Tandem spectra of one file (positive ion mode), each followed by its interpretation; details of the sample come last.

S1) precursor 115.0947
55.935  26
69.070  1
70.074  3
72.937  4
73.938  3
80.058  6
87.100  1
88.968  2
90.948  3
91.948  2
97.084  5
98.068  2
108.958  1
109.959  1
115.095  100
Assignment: Ion formula probably C6H12NO+. The selected precursor is its M+1 isotope peak. tR 0.9 min.

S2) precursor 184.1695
84.081  3
86.096  3
102.091  100 C5H12NO+ (loss of C6H10)
166.022  5
170.044  3
184.169  17 precursor
Assignment: Ion formula probably C11H22NO+. tR 0.6 min.

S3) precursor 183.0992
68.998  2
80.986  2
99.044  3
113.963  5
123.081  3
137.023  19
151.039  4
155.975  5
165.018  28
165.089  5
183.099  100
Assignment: Likely inorganic or metal-containing ion. A better scan would help confirm this. tR 0.8 min.

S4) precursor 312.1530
70.065  5 C4H8N+
72.081  1
178.989  2
197.127  2
207.043  10
209.035  2
211.105  22 C8H16N2NaO3+ (loss of C4H7NO2)
213.123  2
225.030  17
238.062  2
250.116  5 C10H17N3NaO3+ (loss of C2H6O2)
252.077  4
260.822  1
268.127  62 C10H19N3NaO4+ (loss of C2H4O)
294.144  2
312.153  100 precursor
Assignment: Ion C12H23N3NaO5+, likely [M+Na]+ of C12H23N3O5; structure open. A better scan would help confirm this. tR 0.5 min.

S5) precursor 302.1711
60.056  4
62.060  3
69.070  2
70.065  100 C4H8N+
74.060  9 C3H8NO+
86.097  83 C5H12N+
98.061  2
102.091  13 C5H12NO+
104.071  4
112.087  5 C5H10N3+ (loss of C8H14O5)
115.087  6 C5H11N2O+ (loss of C8H13NO4)
127.087  3
128.072  3
130.086  21 C6H12NO2+ (loss of C7H12N2O3)
134.082  4
141.102  12 C7H13N2O+ (loss of C6H11NO4)
146.062  2
147.113  3
155.081  3
156.113  30 C7H14N3O+ (loss of C6H10O4)
169.097  7 C8H13N2O2+ (loss of C5H11NO3)
171.112  18 C8H15N2O2+ (loss of C5H9NO3)
172.108  53 C7H14N3O2+ (loss of C6H10O3)
189.134  7
199.107  11 C9H15N2O3+ (loss of C4H9NO2)
201.123  47 C9H17N2O3+ (loss of C4H7NO2)
205.119  4
231.135  10 C10H19N2O4+ (loss of C3H5NO)
253.168  3
256.076  6
284.162  2
285.193  9
302.168  11 precursor
Assignment: Tentatively Ser-Pro-Val, CC(C)C(NC(=O)C1CCCN1C(=O)C(N)CO)C(=O)O or a related isomer (C13H23N3O5, [M+H]+). A better scan would help confirm this. tR 0.5 min.
Possible structures for C13H23N3O5 [M+H]+ (probability): 65% Ser-Pro-Val, CC(C)C(NC(=O)C1CCCN1C(=O)C(N)CO)C(=O)O; 35% not listed

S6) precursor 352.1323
60.081  22 C3H10N+
101.088  5
125.017  31 C5H5N2S+
126.025  13 C5H6N2S+•
140.071  5 C7H10NO2+
216.089  13 C12H12N2O2+•
249.069  100 C12H13N2O2S+ (loss of C4H9NO2)
308.143  67 C15H22N3O2S+ (loss of CO2)
Assignment: Ion formula probably C16H22N3O4S+. tR 0.6 min.

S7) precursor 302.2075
65.058  4
72.081  69 C4H10N+
86.097  100 C5H12N+
98.053  4
121.953  4
171.149  19 C9H19N2O+ (loss of C5H9NO3)
185.165  62 C10H21N2O+ (loss of C4H7NO3)
189.123  9 C8H17N2O3+ (loss of C6H11NO)
199.144  11 C10H19N2O2+ (loss of C4H9NO2)
203.138  8 C9H19N2O3+ (loss of C5H9NO)
213.160  18 C11H21N2O2+ (loss of C3H7NO2)
Assignment: Tentatively Ile-Val-Ala, CCC(C)C(N)C(=O)NC(C(=O)NC(C)C(=O)O)C(C)C or a related isomer (C14H27N3O4, [M+H]+). tR 1.3 min.
Possible structures for C14H27N3O4 [M+H]+ (probability): 24% Ile-Val-Ala, CCC(C)C(N)C(=O)NC(C(=O)NC(C)C(=O)O)C(C)C; 4% Val-Ile-Ala, CCC(C)C(NC(=O)C(N)C(C)C)C(=O)NC(C)C(=O)O; 3% Leu-Val-Ala, CC(C)CC(N)C(=O)NC(C(=O)NC(C)C(=O)O)C(C)C; 69% not listed

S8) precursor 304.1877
53.079  6
58.066  7 C3H8N+
72.081  18 C4H10N+
74.060  38 C3H8NO+
84.045  7 C4H6NO+
86.097  100 C5H12N+
104.070  13 C4H10NO2+
114.055  13 C5H8NO2+ (loss of C8H18N2O3)
134.081  7 C5H12NO3+ (loss of C8H14N2O2)
142.122  14 C8H16NO+ (loss of C5H10N2O4)
173.092  23 C7H13N2O3+ (loss of C6H13NO2)
173.128  61 C8H17N2O2+ (loss of C5H9NO3)
187.144  37 C9H19N2O2+ (loss of C4H7NO3)
191.102  33 C7H15N2O4+ (loss of C6H11NO)
201.123  20 C9H17N2O3+ (loss of C4H9NO2)
215.139  21 C10H19N2O3+ (loss of C3H7NO2)
286.177  13 C13H24N3O4+ (loss of H2O)
302.359  8
Assignment: Ion C13H26N3O5+, likely [M+H]+ of C13H25N3O5; structure open. A better scan would help confirm this. tR 0.7 min.
Possible structures for C13H25N3O5 [M+H]+ (probability): 23% Ser-Val-Val, CC(C)C(NC(=O)C(NC(=O)C(N)CO)C(C)C)C(=O)O; 77% not listed

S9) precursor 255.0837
111.042  6 C4H8NaO2+ (loss of C6H8O4)
167.031  100 C6H8NaO4+ (loss of C4H8O2)
168.099  3
216.074  2
225.121  2
255.084  21 precursor
Assignment: Ion formula probably C10H16NaO6+. tR 1.6 min.
Possible structures for C10H16O6 [M+Na]+ (probability): 10% CC(C)C(=O)OC1(O)COC2C(O)COC21; 5% CCCC(=O)OC1(O)COC2C(O)COC21; 85% not listed

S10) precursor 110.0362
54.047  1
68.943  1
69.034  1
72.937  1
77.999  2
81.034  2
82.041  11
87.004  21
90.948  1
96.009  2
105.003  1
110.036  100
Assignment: Precursor loses CO to 82.041. Fragments with one fitting formula: 81.034 C5H5O+. tR 1.6 min.

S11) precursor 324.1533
57.915  2
60.081  2
207.113  3
215.262  4
223.105  8 C9H16N2NaO3+ (loss of C4H7NO2)
280.127  100 C11H19N3NaO4+ (loss of C2H4O)
296.785  3
324.152  46 precursor
Assignment: Ion formula probably C13H23N3NaO5+. This ion alone may not settle the call. tR 0.6 min.

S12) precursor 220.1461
57.070  3
80.026  30 C2H7ClN+ (loss of C9H16O)
81.070  2
85.065  8 C5H9O+ (loss of C6H14ClN)
120.057  94 C5H11ClN+ (loss of C6H12O)
123.117  8 C9H15+ (loss of C2H8ClNO)
146.081  4
164.084  5 C7H15ClNO+ (loss of C4H8)
202.143  11
220.146  100 precursor
Assignment: Ion C11H23ClNO+, likely [M+H]+ of C11H22ClNO; structure open. Class: Piperidines. tR 0.5 min.
Possible structures for C11H22ClNO [M+H]+ (probability): 18% CC1(C)CC(O)CC(C)(C)N1CCCl (in silico); 82% not listed

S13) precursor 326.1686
55.986  2
70.065  29 C4H8N+
86.096  3 C5H12N+
98.060  3 C5H8NO+
183.149  7 C10H19N2O+ (loss of C3H6NNaO4)
211.144  10 C11H19N2O2+ (loss of C2H6NNaO3)
213.124  24 C10H17N2O3+ (loss of C3H8NNaO2)
282.142  4 C11H21N3NaO4+ (loss of C2H4O)
326.169  100 precursor
Assignment: Tentatively Ile-Thr-Ala, CCC(C)C(N)C(=O)NC(C(=O)NC(C)C(=O)O)C(C)O or a related isomer (C13H25N3O5, [M+Na]+). Class: Polypeptides. This ion alone may not settle the call. tR 0.6 min.

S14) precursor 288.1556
70.065  11 C4H8N+
72.045  21 C3H6NO+
72.081  15 C4H10N+
84.045  10 C4H6NO+
86.097  15 C5H12N+
98.060  38 C5H8NO+ (loss of C7H14N2O4)
111.991  3
114.055  100 C5H8NO2+ (loss of C7H14N2O3)
115.087  16 C5H11N2O+ (loss of C7H11NO4)
126.055  4 C6H8NO2+ (loss of C6H14N2O3)
129.951  4
131.081  12 C5H11N2O2+ (loss of C7H11NO3)
144.065  19 C6H10NO3+ (loss of C6H12N2O2)
151.879  4
158.081  33 C7H12NO3+ (loss of C5H10N2O2)
172.109  4
175.107  44 C7H15N2O3+ (loss of C5H7NO2)
185.165  7 C10H21N2O+ (loss of C2HNO4)
256.129  7 C11H18N3O4+ (loss of CH4O)
288.159  5
Assignment: Ion formula probably C12H22N3O5+. tR 0.6 min.
Possible structures for C12H21N3O5 [M+H]+ (probability): 39% N-Acetyl-ala-ala-ala-methylester, COC(=O)C(C)NC(=O)C(C)NC(=O)C(C)NC(C)=O; 61% not listed

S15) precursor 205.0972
56.934  5
113.070  7 C5H9N2O+ (loss of C6H4O)
118.065  12 C8H8N+ (piece *c1c[nH]c2ccccc12)
141.142  7
144.081  16 C10H10N+ (loss of CH3NO2)
146.060  96 C9H8NO+ (loss of C2H5NO)
188.070  100 C11H10NO2+ (loss of NH3)
Assignment: [M+H]+ of C11H12N2O2, probably Tryptophan, NC(Cc1c[nH]c2ccccc12)C(=O)O. tR 0.8 min.
Possible structures for C11H12N2O2 [M+H]+ (probability): 82% Tryptophan, NC(Cc1c[nH]c2ccccc12)C(=O)O; 18% not listed

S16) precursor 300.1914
50.069  3
70.065  100 C4H8N+
83.043  4
86.096  27 C5H12N+
98.059  4 C5H8NO+
110.069  4
132.102  8 C6H14NO2+ (loss of C8H12N2O2)
141.102  14 C7H13N2O+ (loss of C7H13NO3)
144.066  8 C6H10NO3+ (loss of C8H16N2O)
169.098  16 C8H13N2O2+ (loss of C6H13NO2)
183.149  6 C10H19N2O+ (loss of C4H7NO3)
187.108  77 C8H15N2O3+ (loss of C6H11NO)
229.154  33 C11H21N2O3+ (loss of C3H5NO)
300.191  13 precursor
Assignment: Tentatively Ala-Pro-Ile, CCC(C)C(NC(=O)C1CCCN1C(=O)C(C)N)C(=O)O or a related isomer (C14H25N3O4, [M+H]+). tR 1.4 min.

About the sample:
Source given for the study: environmental samples
Instrument: Q Exactive
Preparation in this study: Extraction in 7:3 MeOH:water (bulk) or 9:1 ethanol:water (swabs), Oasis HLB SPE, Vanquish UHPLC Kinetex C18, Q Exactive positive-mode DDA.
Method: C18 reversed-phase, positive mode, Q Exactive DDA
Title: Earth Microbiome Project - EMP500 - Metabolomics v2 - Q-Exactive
